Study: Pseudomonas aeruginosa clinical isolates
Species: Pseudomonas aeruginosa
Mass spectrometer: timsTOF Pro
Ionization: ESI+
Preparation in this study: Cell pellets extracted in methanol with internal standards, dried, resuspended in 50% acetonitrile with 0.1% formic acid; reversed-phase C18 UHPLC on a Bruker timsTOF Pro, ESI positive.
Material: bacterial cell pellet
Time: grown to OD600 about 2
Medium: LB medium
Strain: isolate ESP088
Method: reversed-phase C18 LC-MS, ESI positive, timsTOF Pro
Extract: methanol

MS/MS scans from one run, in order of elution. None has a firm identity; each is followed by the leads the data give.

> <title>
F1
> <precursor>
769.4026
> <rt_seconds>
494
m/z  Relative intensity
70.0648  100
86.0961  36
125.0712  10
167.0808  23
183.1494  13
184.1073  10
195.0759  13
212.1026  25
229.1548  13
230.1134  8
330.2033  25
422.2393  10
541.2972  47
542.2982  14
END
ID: Ion C34H57N8O12+, likely [M+H]+ of C34H56N8O12; structure open. Confidence 0.76.
Fragment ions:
230.1134 C9H16N3O4+
229.1548 C11H21N2O3+
212.1026 C9H14N3O3+
195.0759 C9H11N2O3+
184.1073 C8H14N3O2+
183.1494 C10H19N2O+
167.0808 C8H11N2O2+
125.0712 C6H9N2O+
86.0961 C5H12N+
70.0648 C4H8N+

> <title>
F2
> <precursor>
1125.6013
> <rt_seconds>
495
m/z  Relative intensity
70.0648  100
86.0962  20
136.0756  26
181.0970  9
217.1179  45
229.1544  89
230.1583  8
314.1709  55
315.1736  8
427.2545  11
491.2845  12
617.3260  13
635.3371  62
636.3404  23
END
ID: Fragments with one fitting formula: 136.0756 C8H10NO+, 86.0962 C5H12N+, 70.0648 C4H8N+. Possible markers: 136.0756 (tyrosine immonium), 86.0962 (leucine or isoleucine immonium), 70.0648 (proline immonium).

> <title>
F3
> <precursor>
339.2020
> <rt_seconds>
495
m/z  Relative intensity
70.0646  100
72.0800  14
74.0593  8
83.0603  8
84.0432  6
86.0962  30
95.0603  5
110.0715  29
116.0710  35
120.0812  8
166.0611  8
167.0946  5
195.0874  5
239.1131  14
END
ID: Formula candidates: C16H27N4O4+, score 0.48. Fragments with one fitting formula: 120.0812 C8H10N+, 116.0710 C5H10NO2+, 110.0715 C5H8N3+, 95.0603 C5H7N2+, 86.0962 C5H12N+, 83.0603 C4H7N2+, 74.0593 C3H8NO+, 72.0800 C4H10N+, 70.0646 C4H8N+. Possible markers: 110.0715 (histidine immonium), 86.0962 (leucine or isoleucine immonium), 70.0646 (proline immonium).

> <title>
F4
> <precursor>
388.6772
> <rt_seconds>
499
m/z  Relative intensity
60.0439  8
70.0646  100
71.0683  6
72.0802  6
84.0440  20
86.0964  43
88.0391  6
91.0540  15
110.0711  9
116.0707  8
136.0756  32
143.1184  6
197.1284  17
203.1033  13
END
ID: Fragments with one fitting formula: 143.1184 C7H15N2O+, 116.0707 C5H10NO2+, 110.0711 C5H8N3+, 91.0540 C7H7+, 88.0391 C3H6NO2+, 86.0964 C5H12N+, 84.0440 C4H6NO+, 72.0802 C4H10N+, 70.0646 C4H8N+, 60.0439 C2H6NO+. Possible markers: 91.0540 (benzyl or tropylium), 86.0964 (leucine or isoleucine immonium), 84.0440 (glutamate or glutamine fragment).

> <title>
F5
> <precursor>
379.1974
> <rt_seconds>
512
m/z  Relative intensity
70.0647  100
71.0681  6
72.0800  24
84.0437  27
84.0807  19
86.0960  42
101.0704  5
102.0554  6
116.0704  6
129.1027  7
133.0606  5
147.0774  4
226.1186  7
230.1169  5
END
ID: Best ion formula, uncertain: C18H27N4O5+. This spectrum alone may not be enough to confirm it. Confidence 0.56.
Fragment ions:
230.1169 C14H16NO2+ (loss of C4H11N3O3)
226.1186 C10H16N3O3+ (loss of C8H11NO2)
147.0774 C5H11N2O3+
133.0606 C4H9N2O3+
129.1027 C6H13N2O+
116.0704 C5H10NO2+
102.0554 C4H8NO2+
101.0704 C4H9N2O+
86.0960 C5H12N+
84.0807 C5H10N+
84.0437 C4H6NO+
72.0800 C4H10N+
70.0647 C4H8N+
Ranked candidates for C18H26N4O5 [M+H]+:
Asn-Val-Phe, CC(C)C(NC(=O)C(N)CC(N)=O)C(=O)NC(Cc1ccccc1)C(=O)O 0.17
not listed 0.83

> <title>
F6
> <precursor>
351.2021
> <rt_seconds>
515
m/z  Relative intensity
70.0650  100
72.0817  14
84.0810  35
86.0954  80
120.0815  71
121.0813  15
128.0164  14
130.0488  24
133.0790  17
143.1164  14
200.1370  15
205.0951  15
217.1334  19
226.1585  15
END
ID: Best ion formula, uncertain: C17H27N4O4+. Confidence 0.81.
Fragment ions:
226.1585 C16H20N+ (loss of CH7N3O4)
217.1334 C13H17N2O+ (loss of C4H10N2O3)
120.0815 C8H10N+
84.0810 C5H10N+
72.0817 C4H10N+
70.0650 C4H8N+

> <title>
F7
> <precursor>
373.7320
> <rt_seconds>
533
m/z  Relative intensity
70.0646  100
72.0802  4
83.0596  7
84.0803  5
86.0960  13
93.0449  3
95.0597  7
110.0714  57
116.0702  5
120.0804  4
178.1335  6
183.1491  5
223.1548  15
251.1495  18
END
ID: Fragments with one fitting formula: 116.0702 C5H10NO2+, 110.0714 C5H8N3+, 95.0597 C5H7N2+, 86.0960 C5H12N+, 83.0596 C4H7N2+, 70.0646 C4H8N+. Possible markers: 110.0714 (histidine immonium), 70.0646 (proline immonium).

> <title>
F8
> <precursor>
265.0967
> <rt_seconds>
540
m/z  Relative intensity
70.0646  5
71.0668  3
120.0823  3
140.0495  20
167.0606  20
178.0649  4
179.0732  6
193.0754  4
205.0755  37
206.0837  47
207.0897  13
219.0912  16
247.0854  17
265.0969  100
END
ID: Likely Perlolyrine, OCc1ccc(-c2nccc3c2[nH]c2ccccc23)o1 (C16H12N2O2, [M+H]+). Confidence 0.75.
Fragment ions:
265.0969 C16H13N2O2+ precursor
219.0912 C15H11N2+ (loss of CH2O2)
206.0837 C14H10N2+•
205.0755 C14H9N2+ (loss of C2H4O2)
193.0754 C13H9N2+ (loss of C3H4O2)
179.0732 C13H9N+•
178.0649 C13H8N+ (loss of C3H5NO2)
167.0606 C11H7N2+ (loss of C5H6O2)
140.0495 C10H6N+ (loss of C6H7NO2)
Ranked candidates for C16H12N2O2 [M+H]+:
Perlolyrine, OCc1ccc(-c2nccc3c2[nH]c2ccccc23)o1 0.75
[2-(9H-pyrido[3,4-b]indol-1-yl)furan-3-yl]methanol, OCc1ccoc1-c1nccc2c1[nH]c1ccccc12 0.03
not listed 0.22

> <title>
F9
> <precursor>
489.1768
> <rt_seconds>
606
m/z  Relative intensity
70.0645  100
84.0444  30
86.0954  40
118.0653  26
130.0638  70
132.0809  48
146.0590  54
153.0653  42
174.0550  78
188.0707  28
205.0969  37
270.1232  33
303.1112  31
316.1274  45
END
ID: Fragments with one fitting formula: 132.0809 C9H10N+, 118.0653 C8H8N+, 84.0444 C4H6NO+, 70.0645 C4H8N+. Possible markers: 84.0444 (glutamate or glutamine fragment), 70.0645 (proline immonium).

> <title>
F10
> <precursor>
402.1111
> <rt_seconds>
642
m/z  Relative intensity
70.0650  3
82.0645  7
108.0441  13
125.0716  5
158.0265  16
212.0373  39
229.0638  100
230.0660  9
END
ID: Fragments with one fitting formula: 125.0716 C6H9N2O+, 82.0645 C5H8N+.

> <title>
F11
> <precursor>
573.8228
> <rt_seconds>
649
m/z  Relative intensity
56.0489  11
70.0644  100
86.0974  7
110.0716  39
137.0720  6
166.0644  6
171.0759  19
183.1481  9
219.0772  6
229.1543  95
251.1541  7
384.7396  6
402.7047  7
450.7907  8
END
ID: Fragments with one fitting formula: 171.0759 C7H11N2O3+, 70.0644 C4H8N+, 56.0489 C3H6N+. Possible markers: 70.0644 (proline immonium).

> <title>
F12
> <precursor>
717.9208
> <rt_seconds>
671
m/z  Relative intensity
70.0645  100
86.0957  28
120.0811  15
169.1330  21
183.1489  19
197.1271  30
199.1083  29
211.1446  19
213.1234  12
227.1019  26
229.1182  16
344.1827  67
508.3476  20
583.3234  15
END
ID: Fragments with one fitting formula: 120.0811 C8H10N+, 86.0957 C5H12N+, 70.0645 C4H8N+. Possible markers: 120.0811 (phenylalanine immonium), 86.0957 (leucine or isoleucine immonium), 70.0645 (proline immonium).

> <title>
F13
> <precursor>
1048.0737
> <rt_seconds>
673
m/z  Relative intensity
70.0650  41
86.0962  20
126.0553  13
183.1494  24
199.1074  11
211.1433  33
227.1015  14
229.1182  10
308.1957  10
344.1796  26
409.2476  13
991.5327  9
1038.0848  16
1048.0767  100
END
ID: Fragments with one fitting formula: 126.0553 C6H8NO2+, 86.0962 C5H12N+, 70.0650 C4H8N+. Possible markers: 86.0962 (leucine or isoleucine immonium), 70.0650 (proline immonium).

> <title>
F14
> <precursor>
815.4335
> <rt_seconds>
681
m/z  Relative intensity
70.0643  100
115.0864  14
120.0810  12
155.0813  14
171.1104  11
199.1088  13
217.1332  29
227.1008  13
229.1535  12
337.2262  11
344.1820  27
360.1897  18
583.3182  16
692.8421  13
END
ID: Fragments with one fitting formula: 120.0810 C8H10N+, 115.0864 C5H11N2O+.

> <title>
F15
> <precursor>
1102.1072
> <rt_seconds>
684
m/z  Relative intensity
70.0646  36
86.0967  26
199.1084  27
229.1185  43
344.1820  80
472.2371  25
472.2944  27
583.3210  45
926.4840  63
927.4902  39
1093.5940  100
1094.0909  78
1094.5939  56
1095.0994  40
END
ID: Fragments with one fitting formula: 86.0967 C5H12N+, 70.0646 C4H8N+. Possible markers: 86.0967 (leucine or isoleucine immonium), 70.0646 (proline immonium).

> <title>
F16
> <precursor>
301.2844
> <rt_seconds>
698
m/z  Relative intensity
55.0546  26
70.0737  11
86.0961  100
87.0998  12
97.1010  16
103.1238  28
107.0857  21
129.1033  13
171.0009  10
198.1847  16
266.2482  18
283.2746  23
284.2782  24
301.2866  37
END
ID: Ion C17H37N2O2+, likely [M+H]+ of C17H36N2O2; structure open. Confidence 0.71.
Fragment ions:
301.2866 C17H37N2O2+ precursor
283.2746 C17H35N2O+ (loss of H2O)
266.2482 C17H32NO+ (loss of H2O + NH3)
198.1847 C12H24NO+ (loss of C5H13NO)
129.1033 C6H13N2O+ (loss of C11H24O)
107.0857 C8H11+ (loss of C9H26N2O2)
103.1238 C5H15N2+ (loss of C12H22O2)
97.1010 C7H13+
86.0961 C5H12N+
55.0546 C4H7+

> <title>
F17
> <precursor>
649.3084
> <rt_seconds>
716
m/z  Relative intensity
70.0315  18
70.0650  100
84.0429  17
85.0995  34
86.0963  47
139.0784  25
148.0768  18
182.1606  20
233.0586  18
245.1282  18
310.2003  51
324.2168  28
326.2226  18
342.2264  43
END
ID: Fragments with one fitting formula: 86.0963 C5H12N+, 70.0650 C4H8N+. Possible markers: 86.0963 (leucine or isoleucine immonium), 70.0650 (proline immonium).

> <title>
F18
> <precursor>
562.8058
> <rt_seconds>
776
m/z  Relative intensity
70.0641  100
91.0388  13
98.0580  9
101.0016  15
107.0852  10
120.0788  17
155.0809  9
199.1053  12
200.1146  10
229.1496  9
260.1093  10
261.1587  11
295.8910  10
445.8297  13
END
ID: Fragments with one fitting formula: 107.0852 C8H11+, 91.0388 C3H7O3+.

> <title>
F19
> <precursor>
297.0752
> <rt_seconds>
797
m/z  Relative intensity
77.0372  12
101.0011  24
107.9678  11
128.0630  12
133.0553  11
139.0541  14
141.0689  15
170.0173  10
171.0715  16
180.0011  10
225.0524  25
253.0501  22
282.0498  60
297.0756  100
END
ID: Ion C17H13O5+, likely [M+H]+ of C17H12O5; structure open.

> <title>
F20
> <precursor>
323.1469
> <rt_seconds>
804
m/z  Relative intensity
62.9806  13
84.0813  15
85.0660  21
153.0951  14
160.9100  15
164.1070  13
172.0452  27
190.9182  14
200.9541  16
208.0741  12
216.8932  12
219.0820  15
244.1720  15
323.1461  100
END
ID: Fragments with one fitting formula: 164.1070 C10H14NO+, 84.0813 C5H10N+. Possible markers: 84.0813 (lysine or pipecolate immonium).

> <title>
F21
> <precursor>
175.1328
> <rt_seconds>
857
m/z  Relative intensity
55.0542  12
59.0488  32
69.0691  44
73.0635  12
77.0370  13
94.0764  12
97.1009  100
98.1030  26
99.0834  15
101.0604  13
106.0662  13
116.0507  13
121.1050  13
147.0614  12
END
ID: Ion C9H19O3+, likely [M+H]+ of C9H18O3; structure open. Confidence 0.89.
Fragment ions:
101.0604 C5H9O2+ (loss of C4H10O)
97.1009 C7H13+ (loss of C2H6O3)
69.0691 C5H9+ (loss of C4H10O3)
59.0488 C3H7O+ (loss of C6H12O2)
55.0542 C4H7+ (loss of C5H12O3)

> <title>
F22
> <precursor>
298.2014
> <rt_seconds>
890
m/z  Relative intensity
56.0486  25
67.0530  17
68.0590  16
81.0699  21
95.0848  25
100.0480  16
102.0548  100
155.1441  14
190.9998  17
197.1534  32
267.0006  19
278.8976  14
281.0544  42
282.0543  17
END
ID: [M+H]+ of C16H27NO4; probably 3-oxo-C12 homoserine lactone, CCCCCCCCCC(=O)CC(=O)NC1CCOC1=O or a near isomer.

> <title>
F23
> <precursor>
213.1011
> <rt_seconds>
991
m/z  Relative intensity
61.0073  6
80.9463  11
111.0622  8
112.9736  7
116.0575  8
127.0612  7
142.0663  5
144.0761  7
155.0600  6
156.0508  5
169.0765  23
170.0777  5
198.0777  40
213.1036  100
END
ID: The ion is C13H13N2O+. A better scan would help confirm this.

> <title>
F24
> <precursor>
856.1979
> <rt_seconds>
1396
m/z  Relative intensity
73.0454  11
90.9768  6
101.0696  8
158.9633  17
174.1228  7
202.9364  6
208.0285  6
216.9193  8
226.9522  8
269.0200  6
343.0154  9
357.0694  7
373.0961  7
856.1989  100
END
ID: Unassigned.

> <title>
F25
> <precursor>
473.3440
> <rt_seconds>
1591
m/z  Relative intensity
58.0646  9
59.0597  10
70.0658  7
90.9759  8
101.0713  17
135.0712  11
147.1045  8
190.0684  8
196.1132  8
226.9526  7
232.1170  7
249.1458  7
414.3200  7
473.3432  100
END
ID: Fragments with one fitting formula: 101.0713 C4H9N2O+, 70.0658 C4H8N+, 59.0597 C2H7N2+, 58.0646 C3H8N+. Possible markers: 70.0658 (proline immonium).

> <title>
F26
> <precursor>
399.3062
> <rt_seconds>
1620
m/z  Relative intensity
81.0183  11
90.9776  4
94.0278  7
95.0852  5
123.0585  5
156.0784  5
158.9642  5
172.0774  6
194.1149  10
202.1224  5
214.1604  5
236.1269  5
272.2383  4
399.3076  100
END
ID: Fragments with one fitting formula: 95.0852 C7H11+.
